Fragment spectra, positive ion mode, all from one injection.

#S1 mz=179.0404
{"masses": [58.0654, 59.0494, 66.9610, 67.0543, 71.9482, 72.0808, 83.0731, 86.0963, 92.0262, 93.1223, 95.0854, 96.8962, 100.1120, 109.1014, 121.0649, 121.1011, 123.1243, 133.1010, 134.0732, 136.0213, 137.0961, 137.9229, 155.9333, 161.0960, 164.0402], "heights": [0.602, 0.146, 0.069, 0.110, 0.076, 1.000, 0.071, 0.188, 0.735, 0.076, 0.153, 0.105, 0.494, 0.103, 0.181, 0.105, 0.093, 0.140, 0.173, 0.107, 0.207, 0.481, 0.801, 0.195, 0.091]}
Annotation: Formula: undetermined. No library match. RT 13.0 min.

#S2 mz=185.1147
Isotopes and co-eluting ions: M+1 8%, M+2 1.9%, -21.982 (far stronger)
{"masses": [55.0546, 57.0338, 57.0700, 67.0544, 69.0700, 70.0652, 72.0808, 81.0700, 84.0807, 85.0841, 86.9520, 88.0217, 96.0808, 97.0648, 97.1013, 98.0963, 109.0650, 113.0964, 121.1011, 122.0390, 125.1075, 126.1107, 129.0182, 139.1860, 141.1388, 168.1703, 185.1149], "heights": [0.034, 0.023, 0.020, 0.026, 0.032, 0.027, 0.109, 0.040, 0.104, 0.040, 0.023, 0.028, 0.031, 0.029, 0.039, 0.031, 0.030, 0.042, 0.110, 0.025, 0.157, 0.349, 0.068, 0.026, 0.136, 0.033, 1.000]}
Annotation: By mass alone: 125.1075 C7H13N2+, 113.0964 C7H13O+, 109.0650 C7H9O+, 57.0700 C4H9+. Formula: undetermined. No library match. RT 13.1 min.

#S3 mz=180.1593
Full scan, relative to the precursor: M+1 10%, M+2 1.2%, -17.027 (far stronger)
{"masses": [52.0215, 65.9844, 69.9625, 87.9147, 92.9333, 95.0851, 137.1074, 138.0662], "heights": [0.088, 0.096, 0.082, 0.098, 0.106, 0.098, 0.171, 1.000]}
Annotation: Formula: undetermined. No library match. RT 13.0 min.

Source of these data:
Source: Mus musculus
Acquired on: Thermo Exactive Plus Orbitrap
Time: 9 h
Genotype: wild type
Method: HILIC, positive mode
Treatment: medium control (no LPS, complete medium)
Material: bone marrow-derived macrophages
Sample: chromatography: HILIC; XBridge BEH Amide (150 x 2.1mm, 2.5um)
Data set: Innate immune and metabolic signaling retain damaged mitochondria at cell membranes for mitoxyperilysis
